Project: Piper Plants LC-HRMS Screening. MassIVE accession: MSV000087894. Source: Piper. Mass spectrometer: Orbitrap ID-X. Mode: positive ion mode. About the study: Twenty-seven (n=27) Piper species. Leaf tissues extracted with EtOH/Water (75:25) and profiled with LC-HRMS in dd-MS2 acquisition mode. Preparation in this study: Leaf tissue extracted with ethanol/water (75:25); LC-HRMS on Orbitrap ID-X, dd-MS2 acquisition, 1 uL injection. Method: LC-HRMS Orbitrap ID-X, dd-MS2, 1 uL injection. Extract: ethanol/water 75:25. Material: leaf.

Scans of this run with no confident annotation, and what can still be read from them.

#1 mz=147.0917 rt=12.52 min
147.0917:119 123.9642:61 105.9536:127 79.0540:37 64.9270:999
Ion formula probably C9H11N2+. The call may need more than this one scan. Much of the strong signal is not assigned to this ion.

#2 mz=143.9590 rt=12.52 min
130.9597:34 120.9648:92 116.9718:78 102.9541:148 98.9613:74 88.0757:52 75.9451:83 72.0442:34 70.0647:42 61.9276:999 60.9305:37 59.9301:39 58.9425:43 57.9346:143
Likely inorganic or metal-containing ion. Confidence 0.80.

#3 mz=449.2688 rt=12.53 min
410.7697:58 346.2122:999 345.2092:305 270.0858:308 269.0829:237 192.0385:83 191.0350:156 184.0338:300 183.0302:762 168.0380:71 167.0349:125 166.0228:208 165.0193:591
The ion is C29H37O4+. A better scan would help confirm this.

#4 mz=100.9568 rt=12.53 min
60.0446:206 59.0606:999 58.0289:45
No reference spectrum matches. No confident formula.

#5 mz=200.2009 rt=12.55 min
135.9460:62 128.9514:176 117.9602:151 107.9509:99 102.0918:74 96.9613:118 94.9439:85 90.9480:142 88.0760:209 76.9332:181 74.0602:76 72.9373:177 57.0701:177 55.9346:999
Ion C12H26NO+, likely [M+H]+ of C12H25NO; structure open. Much of the strong signal is not assigned to this ion.

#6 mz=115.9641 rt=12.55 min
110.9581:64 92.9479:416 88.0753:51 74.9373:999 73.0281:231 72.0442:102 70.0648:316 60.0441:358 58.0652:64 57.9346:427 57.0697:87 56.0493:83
Probably not a sample metabolite as such: nickel adduct ion, NiC2H4NO+. Confidence 0.86.

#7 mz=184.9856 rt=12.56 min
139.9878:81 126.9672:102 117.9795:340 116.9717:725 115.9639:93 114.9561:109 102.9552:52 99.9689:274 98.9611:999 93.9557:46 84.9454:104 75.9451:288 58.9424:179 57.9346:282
Likely inorganic or metal-containing ion. Confidence 0.80.

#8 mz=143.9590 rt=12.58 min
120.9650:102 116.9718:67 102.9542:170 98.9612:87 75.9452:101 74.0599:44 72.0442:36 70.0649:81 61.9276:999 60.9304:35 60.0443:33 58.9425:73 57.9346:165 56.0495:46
Likely inorganic or metal-containing ion. Confidence 0.80.

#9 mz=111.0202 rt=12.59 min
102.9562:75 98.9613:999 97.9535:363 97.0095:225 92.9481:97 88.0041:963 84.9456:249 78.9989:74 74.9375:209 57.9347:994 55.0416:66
Likely inorganic or metal-containing ion. Confidence 0.80.

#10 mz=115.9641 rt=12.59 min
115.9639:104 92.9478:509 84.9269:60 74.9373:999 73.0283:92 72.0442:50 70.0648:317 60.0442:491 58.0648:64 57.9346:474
Probably not a sample metabolite as such: nickel adduct ion, NiC2H4NO+. Confidence 0.86.

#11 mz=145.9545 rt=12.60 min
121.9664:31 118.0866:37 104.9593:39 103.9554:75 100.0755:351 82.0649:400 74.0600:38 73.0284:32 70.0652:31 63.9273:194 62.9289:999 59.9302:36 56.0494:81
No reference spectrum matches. No confident formula.

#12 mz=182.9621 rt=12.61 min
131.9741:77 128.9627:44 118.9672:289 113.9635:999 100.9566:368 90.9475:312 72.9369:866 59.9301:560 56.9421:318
Likely inorganic or metal-containing ion. Confidence 0.80.

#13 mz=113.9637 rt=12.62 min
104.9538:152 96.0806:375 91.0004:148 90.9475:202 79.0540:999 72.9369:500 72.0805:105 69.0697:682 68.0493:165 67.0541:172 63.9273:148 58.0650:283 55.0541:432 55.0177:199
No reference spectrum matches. No confident formula.

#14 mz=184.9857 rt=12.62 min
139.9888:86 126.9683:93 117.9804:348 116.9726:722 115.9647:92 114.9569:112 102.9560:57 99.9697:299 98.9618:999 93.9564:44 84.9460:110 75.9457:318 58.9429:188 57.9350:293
Likely inorganic or metal-containing ion. Confidence 0.80.

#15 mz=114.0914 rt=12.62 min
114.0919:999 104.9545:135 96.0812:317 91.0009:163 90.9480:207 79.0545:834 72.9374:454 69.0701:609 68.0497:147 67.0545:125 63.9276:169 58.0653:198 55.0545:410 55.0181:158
Ion C6H12NO+, likely [M+H]+ of C6H11NO; structure open. Confidence 0.79.
Peak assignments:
m/z 55.0181 C3H3O+ (loss of C3H9N)
m/z 55.0545 C4H7+ (loss of C2H5NO)
m/z 58.0653 C3H8N+ (loss of C3H4O)
m/z 67.0545 C5H7+ (loss of CH5NO)
m/z 68.0497 C4H6N+ (loss of C2H6O)
m/z 69.0701 C5H9+ (loss of CH3NO)
m/z 79.0545 C6H7+ (loss of H2O + NH3)
m/z 96.0812 C6H10N+ (loss of H2O)
m/z 114.0919 C6H12NO+ (precursor)
Structure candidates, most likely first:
Caprolactam, OC1=NCCCCC1 as [M+H]+, p=12%
Aminocaproic acid, NCCCCCC(=O)O as [M+H-H2O]+, p=4%
Leucine, CC(C)CC(N)C(=O)O as [M+H-H2O]+, p=4%
3-iminohexan-2-one, CCCC(=N)C(C)=O as [M+H]+, p=3%
not listed, p=77%

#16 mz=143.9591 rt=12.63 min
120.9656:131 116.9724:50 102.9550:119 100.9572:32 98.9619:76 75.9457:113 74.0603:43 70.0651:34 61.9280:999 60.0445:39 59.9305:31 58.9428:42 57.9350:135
Likely inorganic or metal-containing ion. Confidence 0.80.

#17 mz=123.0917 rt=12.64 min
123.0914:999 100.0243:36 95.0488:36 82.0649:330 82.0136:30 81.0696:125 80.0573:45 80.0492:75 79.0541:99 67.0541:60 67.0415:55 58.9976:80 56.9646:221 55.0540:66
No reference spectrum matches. No confident formula. Small ions: 82.0649 C5H8N+, 81.0696 C6H9+, 80.0492 C5H6N+, 79.0541 C6H7+, 67.0541 C5H7+, 55.0540 C4H7+.

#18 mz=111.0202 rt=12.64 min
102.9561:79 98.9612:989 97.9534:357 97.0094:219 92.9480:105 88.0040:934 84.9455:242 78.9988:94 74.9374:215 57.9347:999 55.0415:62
Likely inorganic or metal-containing ion. Confidence 0.80.

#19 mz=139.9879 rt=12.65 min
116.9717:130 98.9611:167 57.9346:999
Likely inorganic or metal-containing ion. Confidence 0.80.

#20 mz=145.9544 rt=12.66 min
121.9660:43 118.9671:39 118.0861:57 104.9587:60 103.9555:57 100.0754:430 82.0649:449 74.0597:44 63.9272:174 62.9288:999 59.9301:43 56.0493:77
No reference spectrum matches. No confident formula.

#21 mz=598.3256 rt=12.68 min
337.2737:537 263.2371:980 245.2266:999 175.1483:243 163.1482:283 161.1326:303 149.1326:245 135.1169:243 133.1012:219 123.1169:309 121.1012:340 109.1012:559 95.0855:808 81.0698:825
A weak lead: SQMG 18:2, C27H48O11S, [M+NH4]+. Confidence 0.57.
Peak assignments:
m/z 81.0698 C6H9+
m/z 95.0855 C7H11+
m/z 109.1012 C8H13+
m/z 121.1012 C9H13+
m/z 123.1169 C9H15+
m/z 133.1012 C10H13+
m/z 135.1169 C10H15+
m/z 149.1326 C11H17+
m/z 161.1326 C12H17+
m/z 163.1482 C12H19+
m/z 175.1483 C13H19+
m/z 245.2266 C18H29+
m/z 263.2371 C18H31O+
m/z 337.2737 C21H37O3+

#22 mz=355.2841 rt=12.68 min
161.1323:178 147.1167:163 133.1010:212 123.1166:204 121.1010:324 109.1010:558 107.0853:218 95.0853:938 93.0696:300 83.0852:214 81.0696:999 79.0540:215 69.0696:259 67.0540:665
Ion C21H39O4+, likely [M+H]+ of C21H38O4; structure open. Confidence 0.94.
Peak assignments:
m/z 67.0540 C5H7+
m/z 69.0696 C5H9+
m/z 79.0540 C6H7+
m/z 81.0696 C6H9+
m/z 83.0852 C6H11+
m/z 93.0696 C7H9+
m/z 95.0853 C7H11+
m/z 107.0853 C8H11+
m/z 109.1010 C8H13+
m/z 121.1010 C9H13+
m/z 123.1166 C9H15+
m/z 133.1010 C10H13+
m/z 147.1167 C11H15+
m/z 161.1323 C12H17+ (loss of C9H22O4)

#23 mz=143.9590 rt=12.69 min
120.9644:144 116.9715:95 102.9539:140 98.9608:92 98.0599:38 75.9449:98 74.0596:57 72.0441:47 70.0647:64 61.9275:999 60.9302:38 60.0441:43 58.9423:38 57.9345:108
Likely inorganic or metal-containing ion. Confidence 0.80.

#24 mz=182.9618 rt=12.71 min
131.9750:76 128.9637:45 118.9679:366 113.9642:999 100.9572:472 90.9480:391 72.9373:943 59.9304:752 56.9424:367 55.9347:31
Likely inorganic or metal-containing ion. Confidence 0.80.

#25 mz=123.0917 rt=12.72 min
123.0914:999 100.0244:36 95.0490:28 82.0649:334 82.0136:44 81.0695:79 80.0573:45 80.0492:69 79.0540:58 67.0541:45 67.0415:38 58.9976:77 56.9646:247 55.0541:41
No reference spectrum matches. No confident formula. Small ions: 82.0649 C5H8N+, 81.0695 C6H9+, 80.0492 C5H6N+, 79.0540 C6H7+, 67.0541 C5H7+, 55.0541 C4H7+.

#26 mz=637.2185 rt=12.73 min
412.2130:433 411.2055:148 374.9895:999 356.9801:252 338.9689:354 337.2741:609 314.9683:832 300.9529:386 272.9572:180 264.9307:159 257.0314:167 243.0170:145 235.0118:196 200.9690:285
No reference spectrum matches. No confident formula.

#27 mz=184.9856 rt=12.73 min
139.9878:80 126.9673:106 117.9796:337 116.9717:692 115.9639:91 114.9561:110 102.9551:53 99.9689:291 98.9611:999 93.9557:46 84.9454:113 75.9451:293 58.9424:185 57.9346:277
Likely inorganic or metal-containing ion. Confidence 0.80.

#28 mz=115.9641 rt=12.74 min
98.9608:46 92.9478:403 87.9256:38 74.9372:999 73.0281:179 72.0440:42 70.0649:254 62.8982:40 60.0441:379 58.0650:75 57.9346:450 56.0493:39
Probably not a sample metabolite as such: nickel adduct ion, NiC2H4NO+. Confidence 0.86.

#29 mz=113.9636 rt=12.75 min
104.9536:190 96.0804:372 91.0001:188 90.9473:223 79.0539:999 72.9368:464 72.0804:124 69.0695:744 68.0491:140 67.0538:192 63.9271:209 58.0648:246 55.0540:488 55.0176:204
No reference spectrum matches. No confident formula.
